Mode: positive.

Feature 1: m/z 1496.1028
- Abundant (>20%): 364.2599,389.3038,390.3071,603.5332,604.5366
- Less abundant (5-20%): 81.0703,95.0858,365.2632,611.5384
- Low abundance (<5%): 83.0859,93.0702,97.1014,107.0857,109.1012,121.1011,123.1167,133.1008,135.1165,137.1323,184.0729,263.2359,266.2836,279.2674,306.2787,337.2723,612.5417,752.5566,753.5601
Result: By mass alone: 95.0858 C7H11+, 81.0703 C6H9+. Formula: undetermined. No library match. Elutes at 10.4 min. Energy setting: 25.

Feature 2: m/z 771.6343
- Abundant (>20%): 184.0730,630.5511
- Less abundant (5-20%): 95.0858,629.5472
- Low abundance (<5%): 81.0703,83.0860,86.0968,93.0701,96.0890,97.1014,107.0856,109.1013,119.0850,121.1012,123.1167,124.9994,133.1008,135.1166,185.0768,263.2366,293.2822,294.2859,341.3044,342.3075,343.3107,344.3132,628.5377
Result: A weak lead: SM 39:2;O2, C44H87N2O6P, [M+H]+. Estimated probability 0.55. The spectrum may be mixed. Elutes at 10.4 min. Energy setting: 25.
Fragment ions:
- 81.0703 C6H9+
- 95.0858 C7H11+
- 184.0730 C5H15NO4P+

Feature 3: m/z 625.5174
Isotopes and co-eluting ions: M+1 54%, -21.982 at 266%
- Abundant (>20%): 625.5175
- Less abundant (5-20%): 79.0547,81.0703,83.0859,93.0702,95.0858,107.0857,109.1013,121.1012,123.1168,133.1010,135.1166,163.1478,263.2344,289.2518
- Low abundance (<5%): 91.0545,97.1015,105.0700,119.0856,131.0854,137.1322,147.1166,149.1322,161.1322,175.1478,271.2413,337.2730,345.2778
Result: C41H69O4+; most likely C41H70O5 as [M+H-H2O]+. No structure assigned. Class: Glycerolipids. Estimated probability 0.88. Elutes at 10.5 min. Energy setting: 25.
Fragment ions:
- 79.0547 C6H7+
- 81.0703 C6H9+
- 83.0859 C6H11+
- 91.0545 C7H7+
- 93.0702 C7H9+
- 95.0858 C7H11+
- 97.1015 C7H13+
- 105.0700 C8H9+
- 107.0857 C8H11+
- 109.1013 C8H13+
- 119.0856 C9H11+
- 121.1012 C9H13+
- 123.1168 C9H15+
- 131.0854 C10H11+
- 133.1010 C10H13+
- 135.1166 C10H15+
- 137.1322 C10H17+
- 147.1166 C11H15+
- 149.1322 C11H17+
- 161.1322 C12H17+
- 163.1478 C12H19+
- 175.1478 C13H19+
- 271.2413 C20H31+
- 289.2518 C20H33O+
- 337.2730 C21H37O3+
- 345.2778 C23H37O2+
- 625.5175 C41H69O4+ precursor

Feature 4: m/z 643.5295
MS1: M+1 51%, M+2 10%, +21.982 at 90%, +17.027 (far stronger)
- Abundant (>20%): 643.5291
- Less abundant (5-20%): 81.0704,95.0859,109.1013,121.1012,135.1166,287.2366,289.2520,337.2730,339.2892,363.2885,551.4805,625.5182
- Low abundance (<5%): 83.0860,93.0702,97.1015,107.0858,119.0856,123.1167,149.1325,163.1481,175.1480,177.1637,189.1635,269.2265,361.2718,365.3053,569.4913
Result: Ion formula probably C41H71O5+. Estimated probability 0.68. Elutes at 10.5 min. Energy setting: 25.
Fragment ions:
- 81.0704 C6H9+
- 83.0860 C6H11+
- 93.0702 C7H9+
- 95.0859 C7H11+
- 97.1015 C7H13+
- 107.0858 C8H11+
- 109.1013 C8H13+
- 119.0856 C9H11+
- 121.1012 C9H13+
- 123.1167 C9H15+
- 135.1166 C10H15+
- 149.1325 C11H17+
- 163.1481 C12H19+
- 175.1480 C13H19+
- 177.1637 C13H21+
- 189.1635 C14H21+
- 269.2265 C20H29+
- 287.2366 C20H31O+
- 289.2520 C20H33O+
- 337.2730 C21H37O3+
- 339.2892 C21H39O3+
- 363.2885 C23H39O3+
- 365.3053 C23H41O3+
- 569.4913 C38H65O3+
- 625.5182 C41H69O4+
- 643.5291 C41H71O5+ precursor

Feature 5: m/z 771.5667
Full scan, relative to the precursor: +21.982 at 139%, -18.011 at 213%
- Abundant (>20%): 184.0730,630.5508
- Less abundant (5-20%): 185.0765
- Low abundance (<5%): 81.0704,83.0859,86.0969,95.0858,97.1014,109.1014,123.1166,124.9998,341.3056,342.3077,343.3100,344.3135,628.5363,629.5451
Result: Ion formula probably C42H80N2O8P+. Estimated probability 0.79. Elutes at 10.5 min. Energy setting: 25.
Fragment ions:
- 184.0730 C5H15NO4P+

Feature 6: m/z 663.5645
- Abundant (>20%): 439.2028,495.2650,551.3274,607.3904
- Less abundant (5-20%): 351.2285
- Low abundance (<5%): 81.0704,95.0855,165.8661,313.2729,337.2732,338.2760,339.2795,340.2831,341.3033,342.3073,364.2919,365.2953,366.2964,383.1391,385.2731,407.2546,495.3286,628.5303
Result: The ion is C40H75N2O5+. Another ion of the same compound would help confirm this. Much of the strong signal is not assigned to this ion. The spectrum may be mixed. Elutes at 10.5 min. Energy setting: 25.

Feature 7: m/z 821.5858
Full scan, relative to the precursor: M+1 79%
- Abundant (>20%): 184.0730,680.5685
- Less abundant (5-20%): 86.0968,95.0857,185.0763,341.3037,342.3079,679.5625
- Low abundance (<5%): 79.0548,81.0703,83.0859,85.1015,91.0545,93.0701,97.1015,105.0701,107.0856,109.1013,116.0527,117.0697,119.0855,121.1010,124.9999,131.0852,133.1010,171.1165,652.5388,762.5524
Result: The ion is C47H83NO8P+. Class: Glycerophospholipids. The selected precursor is its M+1 isotope peak. Estimated probability 0.96. Elutes at 10.5 min. Energy setting: 25.

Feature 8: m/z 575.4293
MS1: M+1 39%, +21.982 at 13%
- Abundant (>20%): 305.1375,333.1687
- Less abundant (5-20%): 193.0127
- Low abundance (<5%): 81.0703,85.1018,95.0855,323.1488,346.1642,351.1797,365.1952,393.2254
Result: Tentatively 4-O-decyl 1-O,2-O-dioctyl benzene-1,2,4-tricarboxylate, CCCCCCCCCCOC(=O)c1ccc(C(=O)OCCCCCCCC)c(C(=O)OCCCCCCCC)c1 or a related isomer (C35H58O6, [M+H]+). Class: Benzene and substituted derivatives. Estimated probability 0.53. Elutes at 10.6 min. Energy setting: 25.
Chance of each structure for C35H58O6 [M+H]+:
- 2-O-decyl 1-O,4-O-dioctyl benzene-1,2,4-tricarboxylate, CCCCCCCCCCOC(=O)c1cc(C(=O)OCCCCCCCC)ccc1C(=O)OCCCCCCCC: 0.30
- CC(C)CCCCCCCOC(=O)c1ccc(C(=O)OCCCCCC(C)C)c(C(=O)OCCCCCC(C)C)c1: 0.14
- 1-O-decyl 2-O,4-O-dioctyl benzene-1,2,4-tricarboxylate, CCCCCCCCCCOC(=O)c1ccc(C(=O)OCCCCCCCC)cc1C(=O)OCCCCCCCC: 0.14
- 4-O-decyl 1-O,2-O-dioctyl benzene-1,2,4-tricarboxylate, CCCCCCCCCCOC(=O)c1ccc(C(=O)OCCCCCCCC)c(C(=O)OCCCCCCCC)c1: 0.11
- something else: 0.31
Fragment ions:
- 193.0127 C9H5O5+
- 305.1375 C17H21O5+
- 333.1687 C19H25O5+

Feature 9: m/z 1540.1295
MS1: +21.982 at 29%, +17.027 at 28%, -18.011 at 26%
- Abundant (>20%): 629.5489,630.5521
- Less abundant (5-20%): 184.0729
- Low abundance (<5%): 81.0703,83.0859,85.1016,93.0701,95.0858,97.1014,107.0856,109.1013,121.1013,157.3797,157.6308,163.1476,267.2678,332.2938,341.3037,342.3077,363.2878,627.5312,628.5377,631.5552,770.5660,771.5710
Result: The ion is C86H161N2O16P2+. Another ion of the same compound would help confirm this. Much of the strong signal is not assigned to this ion. Elutes at 10.6 min. Energy setting: 25.

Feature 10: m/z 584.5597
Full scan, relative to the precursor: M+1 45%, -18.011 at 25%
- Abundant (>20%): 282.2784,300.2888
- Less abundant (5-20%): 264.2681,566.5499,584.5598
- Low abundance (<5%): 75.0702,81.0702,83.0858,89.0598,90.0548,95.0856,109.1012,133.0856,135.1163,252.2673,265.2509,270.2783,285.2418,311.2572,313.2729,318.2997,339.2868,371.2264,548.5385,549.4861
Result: The ion is C36H74NO4+. Elutes at 10.6 min. Energy setting: 25.

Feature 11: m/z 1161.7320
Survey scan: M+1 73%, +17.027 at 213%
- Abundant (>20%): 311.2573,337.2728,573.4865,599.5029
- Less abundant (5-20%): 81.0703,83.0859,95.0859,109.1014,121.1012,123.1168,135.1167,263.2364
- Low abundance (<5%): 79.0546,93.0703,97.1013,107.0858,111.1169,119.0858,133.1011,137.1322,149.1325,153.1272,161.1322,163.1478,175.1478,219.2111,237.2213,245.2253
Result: Ion formula probably C61H111O16P2+. Much of the strong signal is not assigned to this ion. Elutes at 10.7 min. Energy setting: 25.

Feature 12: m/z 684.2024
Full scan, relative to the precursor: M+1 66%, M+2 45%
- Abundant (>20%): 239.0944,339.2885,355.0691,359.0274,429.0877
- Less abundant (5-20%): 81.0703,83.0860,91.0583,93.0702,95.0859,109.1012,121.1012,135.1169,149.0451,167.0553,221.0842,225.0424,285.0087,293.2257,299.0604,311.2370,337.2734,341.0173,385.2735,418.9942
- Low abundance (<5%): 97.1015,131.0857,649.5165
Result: Reads as siloxane background ion. A better scan would help confirm this. Estimated probability 0.93. Elutes at 10.7 min. Energy setting: 25.

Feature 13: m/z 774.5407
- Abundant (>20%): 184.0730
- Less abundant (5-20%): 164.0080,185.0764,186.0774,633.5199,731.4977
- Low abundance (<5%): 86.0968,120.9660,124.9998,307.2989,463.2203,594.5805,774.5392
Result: Ion formula probably C43H78NNaO7P+. Another ion of the same compound would help confirm this. Estimated probability 0.63. The spectrum may be mixed. Elutes at 10.7 min. Energy setting: 25.
Fragment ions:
- 86.0968 C5H12N+
- 164.0080 C2H8NNaO4P+
- 633.5199 C41H70NaO3+
- 731.4977 C41H73NaO7P+
- 774.5392 C43H78NNaO7P+ precursor

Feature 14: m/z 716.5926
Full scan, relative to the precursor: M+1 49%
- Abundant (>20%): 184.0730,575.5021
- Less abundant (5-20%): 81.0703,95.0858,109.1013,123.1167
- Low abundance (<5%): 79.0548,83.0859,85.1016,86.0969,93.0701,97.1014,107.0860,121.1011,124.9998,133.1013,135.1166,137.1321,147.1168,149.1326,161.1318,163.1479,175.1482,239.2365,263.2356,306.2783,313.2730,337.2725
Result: A weak lead: PE O-36:0, C41H84NO7P, [M+H-H2O]+. Estimated probability 0.59. Elutes at 10.7 min. Energy setting: 25.
Fragment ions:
- 81.0703 C6H9+
- 83.0859 C6H11+
- 95.0858 C7H11+
- 109.1013 C8H13+
- 123.1167 C9H15+
- 184.0730 C5H15NO4P+
- 239.2365 C16H31O+

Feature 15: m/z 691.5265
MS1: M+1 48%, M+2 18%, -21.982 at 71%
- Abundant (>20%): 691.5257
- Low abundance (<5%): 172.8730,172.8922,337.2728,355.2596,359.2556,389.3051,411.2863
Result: Ion formula probably C43H72NaO5+. Class: Glycerolipids. Estimated probability 0.84. Elutes at 10.7 min. Energy setting: 25.
Fragment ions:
- 359.2556 C21H36NaO3+
- 411.2863 C25H40NaO3+
- 691.5257 C43H72NaO5+ precursor

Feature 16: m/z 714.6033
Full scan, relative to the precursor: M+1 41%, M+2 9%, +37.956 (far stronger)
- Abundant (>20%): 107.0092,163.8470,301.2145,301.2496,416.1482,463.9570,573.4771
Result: Ion formula probably C45H80NO5+. A better scan would help confirm this. Elutes at 10.7 min. Energy setting: 25.

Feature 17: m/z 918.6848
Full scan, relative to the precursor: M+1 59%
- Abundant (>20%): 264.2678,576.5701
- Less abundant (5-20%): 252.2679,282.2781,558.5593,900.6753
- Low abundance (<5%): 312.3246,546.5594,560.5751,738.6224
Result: The ion is C50H96NO13+. Elutes at 10.8 min. Energy setting: 25.

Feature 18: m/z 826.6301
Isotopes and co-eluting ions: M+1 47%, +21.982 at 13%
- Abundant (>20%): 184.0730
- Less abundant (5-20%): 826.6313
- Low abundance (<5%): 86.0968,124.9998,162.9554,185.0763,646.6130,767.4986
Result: Ion formula probably C47H89NO8P+. Class: Glycerophospholipids. Estimated probability 0.87. Elutes at 10.8 min. Energy setting: 25.
Fragment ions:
- 86.0968 C5H12N+
- 184.0730 C5H15NO4P+
- 826.6313 C47H89NO8P+ precursor

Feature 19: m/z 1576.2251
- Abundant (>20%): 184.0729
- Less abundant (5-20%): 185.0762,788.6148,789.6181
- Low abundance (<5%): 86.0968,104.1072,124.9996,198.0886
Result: [2M+H]+ of PC 36:1, C44H86NO8P. Another ion of the same compound would help confirm this. Estimated probability 0.92. Elutes at 10.8 min. Energy setting: 25.
Fragment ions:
- 184.0729 C5H15NO4P+

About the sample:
Source: Mus musculus
Mass spectrometer: Thermo Q Exactive Plus Orbitrap
Study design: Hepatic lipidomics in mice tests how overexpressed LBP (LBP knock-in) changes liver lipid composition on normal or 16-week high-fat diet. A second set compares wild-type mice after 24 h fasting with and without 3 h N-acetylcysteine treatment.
Material: liver
Genotype: wild type
Method: positive mode, reversed phase C18
Treatment: 24 h fasting, no NAC
Sample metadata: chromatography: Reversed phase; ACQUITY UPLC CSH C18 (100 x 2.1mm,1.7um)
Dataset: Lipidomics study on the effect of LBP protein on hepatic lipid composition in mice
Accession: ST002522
